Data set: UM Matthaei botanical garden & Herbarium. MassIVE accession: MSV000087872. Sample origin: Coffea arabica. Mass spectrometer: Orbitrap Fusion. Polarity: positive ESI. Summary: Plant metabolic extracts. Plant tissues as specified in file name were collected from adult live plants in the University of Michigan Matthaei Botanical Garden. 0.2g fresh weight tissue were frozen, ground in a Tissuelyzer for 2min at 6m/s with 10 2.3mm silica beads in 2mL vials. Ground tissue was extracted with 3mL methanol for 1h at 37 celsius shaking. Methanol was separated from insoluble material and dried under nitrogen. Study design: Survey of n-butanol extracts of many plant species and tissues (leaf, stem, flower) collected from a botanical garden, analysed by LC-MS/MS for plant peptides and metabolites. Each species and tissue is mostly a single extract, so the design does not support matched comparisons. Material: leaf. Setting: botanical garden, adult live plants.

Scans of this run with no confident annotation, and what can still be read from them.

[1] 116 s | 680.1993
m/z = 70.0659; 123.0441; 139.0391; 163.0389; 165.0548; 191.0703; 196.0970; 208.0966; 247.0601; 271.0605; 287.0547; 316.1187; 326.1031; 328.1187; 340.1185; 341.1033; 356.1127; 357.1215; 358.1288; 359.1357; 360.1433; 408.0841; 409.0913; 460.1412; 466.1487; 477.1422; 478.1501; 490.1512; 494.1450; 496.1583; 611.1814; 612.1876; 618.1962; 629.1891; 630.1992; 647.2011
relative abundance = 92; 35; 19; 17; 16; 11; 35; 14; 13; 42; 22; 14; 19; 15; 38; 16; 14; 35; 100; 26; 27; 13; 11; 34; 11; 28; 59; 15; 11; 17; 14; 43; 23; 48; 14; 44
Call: Small ions: 139.0391 C7H7O3+, 123.0441 C7H7O2+.

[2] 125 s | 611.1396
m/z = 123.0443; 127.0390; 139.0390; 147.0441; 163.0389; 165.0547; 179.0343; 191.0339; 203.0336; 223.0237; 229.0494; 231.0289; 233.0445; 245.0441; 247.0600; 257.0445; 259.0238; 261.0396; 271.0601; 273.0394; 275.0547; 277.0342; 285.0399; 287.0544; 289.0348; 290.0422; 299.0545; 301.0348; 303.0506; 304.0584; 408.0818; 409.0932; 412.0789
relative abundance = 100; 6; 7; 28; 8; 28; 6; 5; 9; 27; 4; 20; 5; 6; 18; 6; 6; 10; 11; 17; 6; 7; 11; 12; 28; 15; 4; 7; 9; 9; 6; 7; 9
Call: Ion C30H27O14+, likely [M+H]+ of C30H26O14; structure open.
Peaks: 123.0443 C7H7O2+; 127.0390 C6H7O3+; 139.0390 C7H7O3+; 147.0441 C9H7O2+; 163.0389 C9H7O3+; 165.0547 C9H9O3+; 179.0343 C9H7O4+; 191.0339 C10H7O4+; 203.0336 C11H7O4+; 223.0237 C10H7O6+; 229.0494 C13H9O4+; 231.0289 C12H7O5+; 233.0445 C12H9O5+; 245.0441 C13H9O5+; 247.0600 C13H11O5+; 257.0445 C14H9O5+; 259.0238 C13H7O6+; 261.0396 C13H9O6+; 271.0601 C15H11O5+; 273.0394 C14H9O6+; 275.0547 C14H11O6+; 277.0342 C13H9O7+; 285.0399 C15H9O6+; 287.0544 C15H11O6+; 289.0348 C14H9O7+; 290.0422 C14H10O7+•; 299.0545 C16H11O6+; 301.0348 C15H9O7+; 303.0506 C15H11O7+; 409.0932 C22H17O8+

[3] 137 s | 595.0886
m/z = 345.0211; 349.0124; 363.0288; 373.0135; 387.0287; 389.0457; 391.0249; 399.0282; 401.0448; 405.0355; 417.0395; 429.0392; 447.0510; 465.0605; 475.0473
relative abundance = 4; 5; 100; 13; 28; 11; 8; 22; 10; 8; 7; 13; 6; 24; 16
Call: Tentative formulas, best first: C20H23N2O19+, score 0.15.

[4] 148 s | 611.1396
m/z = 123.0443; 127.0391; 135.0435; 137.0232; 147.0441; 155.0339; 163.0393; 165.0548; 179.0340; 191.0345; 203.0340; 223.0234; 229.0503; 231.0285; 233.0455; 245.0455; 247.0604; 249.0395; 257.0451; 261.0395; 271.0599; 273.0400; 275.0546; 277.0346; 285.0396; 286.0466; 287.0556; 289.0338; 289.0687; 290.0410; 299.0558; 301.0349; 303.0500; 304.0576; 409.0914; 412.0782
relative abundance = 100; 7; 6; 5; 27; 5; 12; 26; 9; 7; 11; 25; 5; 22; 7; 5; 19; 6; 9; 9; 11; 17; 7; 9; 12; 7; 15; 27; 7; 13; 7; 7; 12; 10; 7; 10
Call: Ion C30H27O14+, likely [M+H]+ of C30H26O14; structure open.
Peaks: 123.0443 C7H7O2+; 127.0391 C6H7O3+; 135.0435 C8H7O2+; 137.0232 C7H5O3+; 147.0441 C9H7O2+; 155.0339 C7H7O4+; 163.0393 C9H7O3+; 165.0548 C9H9O3+; 179.0340 C9H7O4+; 191.0345 C10H7O4+; 203.0340 C11H7O4+; 223.0234 C10H7O6+; 229.0503 C13H9O4+; 231.0285 C12H7O5+; 233.0455 C12H9O5+; 245.0455 C13H9O5+; 247.0604 C13H11O5+; 249.0395 C12H9O6+; 257.0451 C14H9O5+; 261.0395 C13H9O6+; 271.0599 C15H11O5+; 273.0400 C14H9O6+; 275.0546 C14H11O6+; 277.0346 C13H9O7+; 285.0396 C15H9O6+; 287.0556 C15H11O6+; 289.0338 C14H9O7+; 290.0410 C14H10O7+•; 299.0558 C16H11O6+; 301.0349 C15H9O7+; 303.0500 C15H11O7+; 409.0914 C22H17O8+; 412.0782 C21H16O9+•

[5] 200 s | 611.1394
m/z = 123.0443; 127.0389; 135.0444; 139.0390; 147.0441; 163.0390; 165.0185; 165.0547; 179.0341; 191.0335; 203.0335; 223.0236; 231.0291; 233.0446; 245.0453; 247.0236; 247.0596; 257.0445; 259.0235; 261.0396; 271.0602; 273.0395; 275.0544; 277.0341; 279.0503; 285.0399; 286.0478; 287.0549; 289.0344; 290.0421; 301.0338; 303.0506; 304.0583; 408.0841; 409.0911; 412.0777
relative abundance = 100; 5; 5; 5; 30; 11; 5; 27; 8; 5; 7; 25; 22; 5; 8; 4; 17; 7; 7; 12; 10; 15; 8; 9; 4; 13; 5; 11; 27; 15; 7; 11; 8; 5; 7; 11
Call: Ion C30H27O14+, likely [M+H]+ of C30H26O14; structure open.
Peaks: 123.0443 C7H7O2+; 127.0389 C6H7O3+; 135.0444 C8H7O2+; 139.0390 C7H7O3+; 147.0441 C9H7O2+; 163.0390 C9H7O3+; 165.0185 C8H5O4+; 165.0547 C9H9O3+; 179.0341 C9H7O4+; 191.0335 C10H7O4+; 203.0335 C11H7O4+; 223.0236 C10H7O6+; 231.0291 C12H7O5+; 233.0446 C12H9O5+; 245.0453 C13H9O5+; 247.0236 C12H7O6+; 247.0596 C13H11O5+; 257.0445 C14H9O5+; 259.0235 C13H7O6+; 261.0396 C13H9O6+; 271.0602 C15H11O5+; 273.0395 C14H9O6+; 275.0544 C14H11O6+; 277.0341 C13H9O7+; 279.0503 C13H11O7+; 285.0399 C15H9O6+; 287.0549 C15H11O6+; 289.0344 C14H9O7+; 290.0421 C14H10O7+•; 301.0338 C15H9O7+; 303.0506 C15H11O7+; 409.0911 C22H17O8+; 412.0777 C21H16O9+•

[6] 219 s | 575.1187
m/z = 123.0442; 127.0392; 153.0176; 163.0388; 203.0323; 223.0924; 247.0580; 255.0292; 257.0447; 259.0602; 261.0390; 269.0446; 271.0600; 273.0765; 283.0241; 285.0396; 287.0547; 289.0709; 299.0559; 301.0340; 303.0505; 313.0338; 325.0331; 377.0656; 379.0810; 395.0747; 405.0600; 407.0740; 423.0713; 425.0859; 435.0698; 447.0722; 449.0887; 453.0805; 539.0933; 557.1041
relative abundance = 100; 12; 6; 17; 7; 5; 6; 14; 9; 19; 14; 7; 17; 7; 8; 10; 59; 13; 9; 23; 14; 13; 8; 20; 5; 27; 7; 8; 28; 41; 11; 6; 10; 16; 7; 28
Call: Tentatively O=C1Oc2cc(O)c3c(c2C12c1c(O)cc(O)cc1OC2c1ccc(O)c(O)c1)OC(c1ccc(O)c(O)c1)C(O)C3 or a related isomer (C30H22O12, [M+H]+).
Peaks: 123.0442 C7H7O2+; 127.0392 C6H7O3+; 153.0176 C7H5O4+; 163.0388 C9H7O3+; 257.0447 C14H9O5+; 259.0602 C14H11O5+; 261.0390 C13H9O6+; 269.0446 C15H9O5+; 271.0600 C15H11O5+; 273.0765 C15H13O5+; 285.0396 C15H9O6+; 287.0547 C15H11O6+; 289.0709 C15H13O6+; 299.0559 C16H11O6+; 301.0340 C15H9O7+; 303.0505 C15H11O7+; 313.0338 C16H9O7+; 325.0331 C17H9O7+; 377.0656 C21H13O7+; 379.0810 C21H15O7+; 395.0747 C21H15O8+; 405.0600 C22H13O8+; 423.0713 C22H15O9+; 425.0859 C22H17O9+; 435.0698 C23H15O9+; 447.0722 C24H15O9+; 449.0887 C24H17O9+; 453.0805 C23H17O10+
Chance of each structure for C30H22O12 [M+H]+: O=C1Oc2cc(O)c3c(c2C12c1c(O)cc(O)cc1OC2c1ccc(O)c(O)c1)OC(c1ccc(O)c(O)c1)C(O)C3 36%; not listed 64%

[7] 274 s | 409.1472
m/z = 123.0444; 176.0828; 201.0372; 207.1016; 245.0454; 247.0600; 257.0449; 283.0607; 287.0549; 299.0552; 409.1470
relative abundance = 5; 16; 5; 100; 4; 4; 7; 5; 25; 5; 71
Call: Ion formula probably C18H26NaO9+.
Peaks: 123.0444 C7H7O2+; 176.0828 C11H12O2+•; 201.0372 C6H10NaO6+; 207.1016 C12H15O3+; 409.1470 C18H26NaO9+ precursor

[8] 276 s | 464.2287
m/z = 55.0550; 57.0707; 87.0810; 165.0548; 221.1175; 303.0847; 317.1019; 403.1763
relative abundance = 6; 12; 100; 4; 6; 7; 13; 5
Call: Ion C24H34NO8+, likely [M+NH4]+ of C24H30O8; structure open.
Peaks: 55.0550 C4H7+; 57.0707 C4H9+; 87.0810 C5H11O+; 165.0548 C9H9O3+; 221.1175 C13H17O3+; 317.1019 C17H17O6+; 403.1763 C22H27O7+ loss of C2H7NO

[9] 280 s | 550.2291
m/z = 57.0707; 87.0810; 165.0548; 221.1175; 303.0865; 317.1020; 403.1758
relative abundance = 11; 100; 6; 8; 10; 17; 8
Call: Ion formula probably C27H36NO11+. This scan alone may not settle the call.
Peaks: 57.0707 C4H9+; 87.0810 C5H11O+; 165.0548 C9H9O3+; 221.1175 C13H17O3+; 303.0865 C16H15O6+; 317.1020 C17H17O6+; 403.1758 C22H27O7+

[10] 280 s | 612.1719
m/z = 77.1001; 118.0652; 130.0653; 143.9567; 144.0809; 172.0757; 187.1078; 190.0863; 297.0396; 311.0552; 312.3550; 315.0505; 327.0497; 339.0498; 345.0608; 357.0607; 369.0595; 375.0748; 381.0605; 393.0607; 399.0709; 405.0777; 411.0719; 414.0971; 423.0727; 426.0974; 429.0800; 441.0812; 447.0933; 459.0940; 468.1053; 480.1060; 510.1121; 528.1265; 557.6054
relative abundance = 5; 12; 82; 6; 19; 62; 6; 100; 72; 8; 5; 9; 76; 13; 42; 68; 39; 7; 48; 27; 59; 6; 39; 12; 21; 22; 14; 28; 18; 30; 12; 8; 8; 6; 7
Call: Ion formula probably C30H30NO13+.
Peaks: 118.0652 C8H8N+; 130.0653 C9H8N+; 144.0809 C10H10N+; 172.0757 C11H10NO+; 190.0863 C11H12NO2+; 297.0396 C16H9O6+; 311.0552 C17H11O6+; 315.0505 C16H11O7+; 327.0497 C17H11O7+; 339.0498 C18H11O7+; 345.0608 C17H13O8+; 357.0607 C18H13O8+; 369.0595 C19H13O8+; 381.0605 C20H13O8+; 393.0607 C21H13O8+; 399.0709 C20H15O9+; 411.0719 C21H15O9+; 414.0971 C24H16NO6+; 423.0727 C22H15O9+; 429.0800 C21H17O10+; 441.0812 C22H17O10+; 447.0933 C21H19O11+; 459.0940 C22H19O11+; 468.1053 C24H20O10+•

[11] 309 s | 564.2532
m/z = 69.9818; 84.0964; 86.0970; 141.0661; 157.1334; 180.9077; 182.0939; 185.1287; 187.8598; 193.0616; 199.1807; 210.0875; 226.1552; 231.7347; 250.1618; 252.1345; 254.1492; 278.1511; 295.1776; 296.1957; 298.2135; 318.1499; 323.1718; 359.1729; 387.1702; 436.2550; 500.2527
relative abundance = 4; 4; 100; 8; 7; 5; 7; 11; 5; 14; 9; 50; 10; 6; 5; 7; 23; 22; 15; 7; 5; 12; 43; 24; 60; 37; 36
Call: Small ions: 157.1334 C8H17N2O+, 141.0661 C6H9N2O2+, 86.0970 C5H12N+.

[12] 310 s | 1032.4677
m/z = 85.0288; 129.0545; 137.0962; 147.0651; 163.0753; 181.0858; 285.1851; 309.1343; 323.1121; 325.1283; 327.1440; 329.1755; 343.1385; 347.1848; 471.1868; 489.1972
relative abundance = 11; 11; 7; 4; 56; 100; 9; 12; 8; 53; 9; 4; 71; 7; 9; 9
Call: Small ions: 137.0962 C9H13O+, 129.0545 C6H9O3+, 85.0288 C4H5O2+.

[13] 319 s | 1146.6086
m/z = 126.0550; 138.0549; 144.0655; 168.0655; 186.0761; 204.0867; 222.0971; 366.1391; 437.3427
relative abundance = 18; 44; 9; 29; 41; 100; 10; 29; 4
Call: Ion formula probably C56H92NO23+. This ion alone may not settle the call.
Peaks: 126.0550 C6H8NO2+; 138.0549 C7H8NO2+; 144.0655 C6H10NO3+; 168.0655 C8H10NO3+; 186.0761 C8H12NO4+; 204.0867 C8H14NO5+; 222.0971 C8H16NO6+; 366.1391 C14H24NO10+; 437.3427 C30H45O2+

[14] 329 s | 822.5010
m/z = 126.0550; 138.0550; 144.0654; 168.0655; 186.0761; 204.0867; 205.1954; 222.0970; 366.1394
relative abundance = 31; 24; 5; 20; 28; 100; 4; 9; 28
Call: Tentatively CC(=O)NC1C(OC2CCC3(C)C(CCC4(C)C3CC=C3C5CC(C)(C)CCC5(C(=O)O)CCC34C)C2(C)C)OC(COC2OC(CO)C(O)C(O)C2O)C(O)C1O or a related isomer (C44H71NO13, [M+H]+).
Peaks: 126.0550 C6H8NO2+; 138.0550 C7H8NO2+; 144.0654 C6H10NO3+; 168.0655 C8H10NO3+; 186.0761 C8H12NO4+; 204.0867 C8H14NO5+; 205.1954 C15H25+; 222.0970 C8H16NO6+; 366.1394 C14H24NO10+
Chance of each structure for C44H71NO13 [M+H]+: CC(=O)NC1C(OC2CCC3(C)C(CCC4(C)C3CC=C3C5CC(C)(C)CCC5(C(=O)O)CCC34C)C2(C)C)OC(COC2OC(CO)C(O)C(O)C2O)C(O)C1O 18%; CC(=O)NC1C(OC2C(O)C(CO)OC(OC3CCC4(C)C(CCC5(C)C4CC=C4C6CC(C)(C)CCC6(C(=O)O)CCC45C)C3(C)C)C2O)OC(CO)C(O)C1O (in silico) 5%; lotoidoside E, CC(=O)NC1C(OC2CCC3(C)C(CCC4(C)C3CC=C3C5CC(C)(C)CCC5(C(=O)O)CCC34C)C2(C)C)OC(CO)C(O)C1OC1OC(CO)C(O)C(O)C1O 4%; not listed 73%

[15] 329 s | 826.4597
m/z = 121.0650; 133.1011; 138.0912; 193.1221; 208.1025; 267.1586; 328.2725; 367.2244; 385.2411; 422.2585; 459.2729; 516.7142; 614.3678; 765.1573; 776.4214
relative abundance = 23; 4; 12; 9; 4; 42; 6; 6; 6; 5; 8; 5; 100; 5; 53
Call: Small ions: 138.0912 C8H12NO+, 121.0650 C8H9O+.

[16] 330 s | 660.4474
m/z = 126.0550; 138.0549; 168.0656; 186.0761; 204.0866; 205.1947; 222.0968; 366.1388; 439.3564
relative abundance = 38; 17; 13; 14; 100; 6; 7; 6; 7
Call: Ion C38H62NO8+, likely [M+H]+ of C38H61NO8; structure open.
Peaks: 126.0550 C6H8NO2+; 138.0549 C7H8NO2+; 168.0656 C8H10NO3+; 186.0761 C8H12NO4+; 204.0866 C8H14NO5+; 205.1947 C15H25+; 222.0968 C8H16NO6+; 439.3564 C30H47O2+
Chance of each structure for C38H61NO8 [M+H]+: Aridanin, CC(=O)NC1C(OC2CCC3(C)C(CCC4(C)C3CC=C3C5CC(C)(C)CCC5(C(=O)O)CCC34C)C2(C)C)OC(CO)C(O)C1O 18%; CC(=O)NC1C(OC2CCC3(C)C(CCC4(C)C3CC=C3C5C(C)C(C)CCC5(C(=O)O)CCC34C)C2(C)C)OC(CO)C(O)C1O 15%; not listed 67%
